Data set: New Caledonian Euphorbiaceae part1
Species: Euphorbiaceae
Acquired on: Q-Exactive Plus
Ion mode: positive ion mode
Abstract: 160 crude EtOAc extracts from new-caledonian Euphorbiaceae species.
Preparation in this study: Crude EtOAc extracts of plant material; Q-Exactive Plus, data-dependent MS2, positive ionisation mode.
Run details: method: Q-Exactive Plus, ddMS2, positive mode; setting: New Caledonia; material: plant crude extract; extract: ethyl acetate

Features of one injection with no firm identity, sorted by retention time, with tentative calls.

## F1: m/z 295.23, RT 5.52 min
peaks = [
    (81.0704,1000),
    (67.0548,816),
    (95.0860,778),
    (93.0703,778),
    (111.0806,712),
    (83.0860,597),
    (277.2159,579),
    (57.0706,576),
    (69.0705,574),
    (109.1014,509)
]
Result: Fragments with one fitting formula: 95.0860 C7H11+, 93.0703 C7H9+, 83.0860 C6H11+, 81.0704 C6H9+, 69.0705 C5H9+, 67.0548 C5H7+, 57.0706 C4H9+.

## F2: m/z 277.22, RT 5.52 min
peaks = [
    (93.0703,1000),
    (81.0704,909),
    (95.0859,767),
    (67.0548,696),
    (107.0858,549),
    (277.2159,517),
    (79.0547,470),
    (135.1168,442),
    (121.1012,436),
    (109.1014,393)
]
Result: Fragments with one fitting formula: 67.0548 C5H7+.

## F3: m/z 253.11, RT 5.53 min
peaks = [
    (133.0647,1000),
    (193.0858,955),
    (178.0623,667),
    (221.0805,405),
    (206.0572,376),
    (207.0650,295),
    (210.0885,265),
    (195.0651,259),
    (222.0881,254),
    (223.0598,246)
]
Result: Reads as metal adduct ion. Confidence 0.51.

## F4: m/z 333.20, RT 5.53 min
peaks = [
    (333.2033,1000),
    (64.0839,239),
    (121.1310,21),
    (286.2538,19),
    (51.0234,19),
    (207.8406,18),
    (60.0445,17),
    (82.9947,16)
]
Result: Fragments with one fitting formula: 60.0445 C2H6NO+, 51.0234 C4H3+.

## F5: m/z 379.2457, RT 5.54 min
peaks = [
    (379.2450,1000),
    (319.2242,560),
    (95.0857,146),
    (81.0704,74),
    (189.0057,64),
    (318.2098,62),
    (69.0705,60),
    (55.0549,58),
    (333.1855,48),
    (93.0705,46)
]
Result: Fragments with one fitting formula: 95.0857 C7H11+, 93.0705 C7H9+, 81.0704 C6H9+, 69.0705 C5H9+, 55.0549 C4H7+.

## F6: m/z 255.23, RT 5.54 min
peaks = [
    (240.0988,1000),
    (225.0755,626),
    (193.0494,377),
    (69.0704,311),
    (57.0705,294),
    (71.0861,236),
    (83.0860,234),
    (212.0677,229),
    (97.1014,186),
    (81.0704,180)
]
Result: Unassigned.

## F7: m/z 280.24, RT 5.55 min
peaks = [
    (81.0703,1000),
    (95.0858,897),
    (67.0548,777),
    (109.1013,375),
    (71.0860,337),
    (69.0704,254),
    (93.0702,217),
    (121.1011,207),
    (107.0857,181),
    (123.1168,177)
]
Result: Fragments with one fitting formula: 123.1168 C9H15+, 121.1011 C9H13+, 109.1013 C8H13+, 107.0857 C8H11+, 95.0858 C7H11+, 93.0702 C7H9+, 81.0703 C6H9+, 71.0860 C5H11+, 69.0704 C5H9+, 67.0548 C5H7+.

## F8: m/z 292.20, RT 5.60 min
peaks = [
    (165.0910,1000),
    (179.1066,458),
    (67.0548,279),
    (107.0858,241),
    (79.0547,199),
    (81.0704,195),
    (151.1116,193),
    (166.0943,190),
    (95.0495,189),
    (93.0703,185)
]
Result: Fragments with one fitting formula: 107.0858 C8H11+, 95.0495 C6H7O+, 93.0703 C7H9+, 81.0704 C6H9+, 79.0547 C6H7+, 67.0548 C5H7+.

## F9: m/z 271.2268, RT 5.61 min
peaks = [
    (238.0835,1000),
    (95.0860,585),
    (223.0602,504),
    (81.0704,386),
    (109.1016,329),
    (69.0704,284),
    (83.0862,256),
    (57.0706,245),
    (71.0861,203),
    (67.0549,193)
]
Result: Fragments with one fitting formula: 109.1016 C8H13+, 95.0860 C7H11+, 83.0862 C6H11+, 81.0704 C6H9+, 71.0861 C5H11+, 69.0704 C5H9+, 67.0549 C5H7+, 57.0706 C4H9+.

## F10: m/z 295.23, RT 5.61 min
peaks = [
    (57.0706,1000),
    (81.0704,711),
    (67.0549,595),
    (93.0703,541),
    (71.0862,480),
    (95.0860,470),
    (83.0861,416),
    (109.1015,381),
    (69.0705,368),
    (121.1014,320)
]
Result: Fragments with one fitting formula: 95.0860 C7H11+, 93.0703 C7H9+, 83.0861 C6H11+, 81.0704 C6H9+, 71.0862 C5H11+, 69.0705 C5H9+, 67.0549 C5H7+, 57.0706 C4H9+.

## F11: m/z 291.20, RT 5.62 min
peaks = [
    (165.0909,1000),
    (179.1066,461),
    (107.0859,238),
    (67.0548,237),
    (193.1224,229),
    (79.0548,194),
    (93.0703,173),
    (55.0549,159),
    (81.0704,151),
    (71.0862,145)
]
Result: Fragments with one fitting formula: 81.0704 C6H9+, 79.0548 C6H7+, 71.0862 C5H11+, 67.0548 C5H7+, 55.0549 C4H7+.

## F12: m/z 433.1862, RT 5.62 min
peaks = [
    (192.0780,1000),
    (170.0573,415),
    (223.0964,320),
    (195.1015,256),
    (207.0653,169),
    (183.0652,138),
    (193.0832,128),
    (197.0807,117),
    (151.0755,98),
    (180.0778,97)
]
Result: No confident match or formula.

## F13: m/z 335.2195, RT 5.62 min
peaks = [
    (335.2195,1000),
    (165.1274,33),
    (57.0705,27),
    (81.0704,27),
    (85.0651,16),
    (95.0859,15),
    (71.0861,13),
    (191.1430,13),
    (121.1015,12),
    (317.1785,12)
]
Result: Fragments with one fitting formula: 121.1015 C9H13+, 95.0859 C7H11+, 85.0651 C5H9O+, 81.0704 C6H9+, 71.0861 C5H11+, 57.0705 C4H9+.

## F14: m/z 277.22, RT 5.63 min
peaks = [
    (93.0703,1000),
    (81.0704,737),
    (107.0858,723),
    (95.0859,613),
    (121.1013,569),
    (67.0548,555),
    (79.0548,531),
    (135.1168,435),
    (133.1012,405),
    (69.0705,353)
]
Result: Fragments with one fitting formula: 69.0705 C5H9+, 67.0548 C5H7+.

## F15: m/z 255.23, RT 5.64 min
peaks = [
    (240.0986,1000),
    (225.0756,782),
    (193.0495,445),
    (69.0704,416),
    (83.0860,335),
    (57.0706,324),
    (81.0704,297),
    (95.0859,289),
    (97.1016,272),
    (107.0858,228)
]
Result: Unknown.

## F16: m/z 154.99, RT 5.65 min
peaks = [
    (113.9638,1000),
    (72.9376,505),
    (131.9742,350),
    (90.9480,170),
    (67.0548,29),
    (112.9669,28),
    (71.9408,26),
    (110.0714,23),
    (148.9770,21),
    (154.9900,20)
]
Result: Reads as inorganic or metal-containing ion. Confidence 0.80.

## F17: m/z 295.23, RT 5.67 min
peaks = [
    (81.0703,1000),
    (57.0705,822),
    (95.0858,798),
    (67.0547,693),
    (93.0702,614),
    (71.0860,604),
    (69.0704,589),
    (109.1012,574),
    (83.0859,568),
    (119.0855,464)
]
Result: Fragments with one fitting formula: 95.0858 C7H11+, 93.0702 C7H9+, 83.0859 C6H11+, 81.0703 C6H9+, 71.0860 C5H11+, 69.0704 C5H9+, 67.0547 C5H7+, 57.0705 C4H9+.

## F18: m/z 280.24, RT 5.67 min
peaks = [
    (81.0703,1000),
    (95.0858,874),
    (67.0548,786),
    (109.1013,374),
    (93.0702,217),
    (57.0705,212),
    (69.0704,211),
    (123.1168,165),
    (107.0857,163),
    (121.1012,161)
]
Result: Fragments with one fitting formula: 123.1168 C9H15+, 121.1012 C9H13+, 109.1013 C8H13+, 107.0857 C8H11+, 95.0858 C7H11+, 93.0702 C7H9+, 81.0703 C6H9+, 69.0704 C5H9+, 67.0548 C5H7+, 57.0705 C4H9+.

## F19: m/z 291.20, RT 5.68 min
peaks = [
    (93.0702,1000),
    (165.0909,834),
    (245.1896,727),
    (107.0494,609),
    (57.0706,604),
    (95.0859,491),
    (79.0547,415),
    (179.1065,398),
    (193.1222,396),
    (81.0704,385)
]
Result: Fragments with one fitting formula: 81.0704 C6H9+, 79.0547 C6H7+, 57.0706 C4H9+.

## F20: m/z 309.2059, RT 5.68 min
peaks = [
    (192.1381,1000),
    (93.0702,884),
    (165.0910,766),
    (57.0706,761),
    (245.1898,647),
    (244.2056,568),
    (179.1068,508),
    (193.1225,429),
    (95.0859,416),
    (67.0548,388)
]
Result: Fragments with one fitting formula: 95.0859 C7H11+, 93.0702 C7H9+, 67.0548 C5H7+, 57.0706 C4H9+.

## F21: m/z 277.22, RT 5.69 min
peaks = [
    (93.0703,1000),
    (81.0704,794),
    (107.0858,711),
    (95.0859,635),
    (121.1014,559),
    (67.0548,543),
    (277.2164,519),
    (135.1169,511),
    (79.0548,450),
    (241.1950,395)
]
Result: Fragments with one fitting formula: 67.0548 C5H7+.

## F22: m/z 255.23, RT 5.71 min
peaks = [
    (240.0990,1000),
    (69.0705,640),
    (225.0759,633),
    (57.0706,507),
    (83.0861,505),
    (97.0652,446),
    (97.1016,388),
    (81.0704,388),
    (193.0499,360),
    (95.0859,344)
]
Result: Unknown.

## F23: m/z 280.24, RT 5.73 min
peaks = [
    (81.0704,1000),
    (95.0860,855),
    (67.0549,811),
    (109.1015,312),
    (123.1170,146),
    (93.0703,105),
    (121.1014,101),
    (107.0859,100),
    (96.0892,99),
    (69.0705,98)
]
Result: Fragments with one fitting formula: 123.1170 C9H15+, 121.1014 C9H13+, 109.1015 C8H13+, 107.0859 C8H11+, 95.0860 C7H11+, 93.0703 C7H9+, 81.0704 C6H9+, 69.0705 C5H9+, 67.0549 C5H7+.

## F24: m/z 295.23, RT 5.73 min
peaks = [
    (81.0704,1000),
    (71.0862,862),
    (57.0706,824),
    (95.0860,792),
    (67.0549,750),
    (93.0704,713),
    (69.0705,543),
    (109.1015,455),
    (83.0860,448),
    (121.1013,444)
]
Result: Fragments with one fitting formula: 95.0860 C7H11+, 93.0704 C7H9+, 83.0860 C6H11+, 81.0704 C6H9+, 71.0862 C5H11+, 69.0705 C5H9+, 67.0549 C5H7+, 57.0706 C4H9+.

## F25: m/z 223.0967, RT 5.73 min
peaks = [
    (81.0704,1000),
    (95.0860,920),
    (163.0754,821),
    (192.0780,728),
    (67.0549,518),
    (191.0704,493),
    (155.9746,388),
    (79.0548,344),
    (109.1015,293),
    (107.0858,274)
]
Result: Fragments with one fitting formula: 109.1015 C8H13+, 107.0858 C8H11+, 95.0860 C7H11+, 81.0704 C6H9+, 79.0548 C6H7+, 67.0549 C5H7+.

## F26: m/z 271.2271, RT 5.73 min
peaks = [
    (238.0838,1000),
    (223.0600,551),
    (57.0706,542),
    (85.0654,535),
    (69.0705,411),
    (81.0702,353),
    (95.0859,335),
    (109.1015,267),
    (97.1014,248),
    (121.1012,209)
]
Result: Fragments with one fitting formula: 109.1015 C8H13+, 97.1014 C7H13+, 95.0859 C7H11+, 85.0654 C5H9O+, 81.0702 C6H9+, 69.0705 C5H9+, 57.0706 C4H9+.

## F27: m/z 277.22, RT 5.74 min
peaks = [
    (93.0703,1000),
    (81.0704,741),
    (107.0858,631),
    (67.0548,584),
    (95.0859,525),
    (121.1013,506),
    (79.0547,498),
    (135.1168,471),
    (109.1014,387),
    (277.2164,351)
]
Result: Fragments with one fitting formula: 67.0548 C5H7+.

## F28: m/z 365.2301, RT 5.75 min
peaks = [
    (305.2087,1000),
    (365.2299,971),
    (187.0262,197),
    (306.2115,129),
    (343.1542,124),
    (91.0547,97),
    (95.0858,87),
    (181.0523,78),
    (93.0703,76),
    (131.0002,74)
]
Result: Fragments with one fitting formula: 95.0858 C7H11+, 93.0703 C7H9+, 91.0547 C7H7+.

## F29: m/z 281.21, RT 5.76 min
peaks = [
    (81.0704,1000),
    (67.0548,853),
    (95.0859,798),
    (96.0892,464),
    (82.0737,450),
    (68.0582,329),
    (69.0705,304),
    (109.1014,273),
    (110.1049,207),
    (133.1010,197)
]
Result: Fragments with one fitting formula: 133.1010 C10H13+, 109.1014 C8H13+, 95.0859 C7H11+, 81.0704 C6H9+, 69.0705 C5H9+, 67.0548 C5H7+.

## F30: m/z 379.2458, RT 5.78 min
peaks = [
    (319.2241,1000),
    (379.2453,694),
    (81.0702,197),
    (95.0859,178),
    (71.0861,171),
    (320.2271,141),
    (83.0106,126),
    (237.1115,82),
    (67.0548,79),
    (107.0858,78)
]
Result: Fragments with one fitting formula: 107.0858 C8H11+, 95.0859 C7H11+, 81.0702 C6H9+, 71.0861 C5H11+, 67.0548 C5H7+.
